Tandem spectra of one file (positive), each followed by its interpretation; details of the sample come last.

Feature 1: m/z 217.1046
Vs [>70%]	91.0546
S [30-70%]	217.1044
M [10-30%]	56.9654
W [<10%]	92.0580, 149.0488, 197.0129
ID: Fragments with one fitting formula: 91.0546 C7H7+. Often a marker: 91.0546 (benzyl or tropylium); isomers are possible. Tentative formulas, best first: C14H17S+, score 0.57. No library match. Retention 6.8 min.

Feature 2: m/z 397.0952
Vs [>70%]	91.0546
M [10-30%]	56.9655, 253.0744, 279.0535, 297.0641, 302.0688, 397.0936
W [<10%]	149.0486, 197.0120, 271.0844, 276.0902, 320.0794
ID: Tentative formulas, best first: C20H18N2O5P+, score 0.64; C21H18ClN2O4+, score 0.17. Top candidate: [M+H]+ of C20H17N2O5P. If C20H18N2O5P+: peaks explained: 297.0641 C12H14N2O5P+, 279.0535 C12H12N2O4P+, 197.0120 C7H6N2O3P+, 91.0546 C7H7+. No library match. Retention 6.8 min.

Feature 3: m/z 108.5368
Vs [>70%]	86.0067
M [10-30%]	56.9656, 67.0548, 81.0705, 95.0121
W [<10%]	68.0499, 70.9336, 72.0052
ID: No formula scored well. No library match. Retention 6.9 min.

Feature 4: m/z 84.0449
Vs [>70%]	84.0449 [precursor]
M [10-30%]	56.0502 [C3H6N+]
W [<10%]	74.9987
ID: Ion C4H6NO+, likely [M+H]+ of C4H5NO; structure open. This scan alone may not settle the call. Retention 6.9 min.

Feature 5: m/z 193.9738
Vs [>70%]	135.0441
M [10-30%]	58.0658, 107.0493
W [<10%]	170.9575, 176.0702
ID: No formula scored well. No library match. Retention 7.0 min.

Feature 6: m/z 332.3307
Vs [>70%]	91.0546 [C7H7+], 332.3304 [precursor]
S [30-70%]	58.0658 [C3H8N+]
M [10-30%]	240.2681 [C16H34N+]
ID: [M]+ of C23H42N; probably Benzyl-dimethyl-tetradecylammonium, CCCCCCCCCCCCCC[N+](C)(C)Cc1ccccc1 or a near isomer. Class: Benzene and substituted derivatives. Retention 7.0 min.
Chance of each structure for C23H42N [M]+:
Benzyl-dimethyl-tetradecylammonium, CCCCCCCCCCCCCC[N+](C)(C)Cc1ccccc1 (0.80)
other (0.20)

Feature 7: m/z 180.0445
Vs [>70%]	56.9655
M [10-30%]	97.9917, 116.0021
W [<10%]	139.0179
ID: Likely calcium adduct ion: CaC6H10N3O+. Retention 7.0 min.

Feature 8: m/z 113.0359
Vs [>70%]	113.0347 [precursor]
S [30-70%]	69.0341, 70.0293 [C3H4NO+]
M [10-30%]	96.0084 [C4H2NO2+]
W [<10%]	59.0611, 67.0550, 68.0500, 86.0604, 90.0011, 95.0243 [C4H3N2O+], 95.0492, 95.0605, 99.0064, 102.0483
ID: Tentatively Uracil, O=c1cc[nH]c(=O)[nH]1 (C4H4N2O2, [M+H]+). Retention 7.1 min.
Chance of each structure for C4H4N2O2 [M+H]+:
Uracil, O=c1cc[nH]c(=O)[nH]1 (0.52)
other (0.48)

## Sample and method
Acquired on: Q Exactive Plus
Study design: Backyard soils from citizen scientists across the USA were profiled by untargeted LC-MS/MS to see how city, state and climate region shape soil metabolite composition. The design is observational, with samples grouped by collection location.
Run details: state: NC; extract: methanol/dichloromethane/ethyl acetate/acetonitrile 1:1:1:1; method: C18 reverse phase, positive mode, Q Exactive Plus; material: backyard soil; setting: city: Wilmington
Dataset: Universtiy of Oklahoma USA soils 2019
Keywords: soil, citizen science
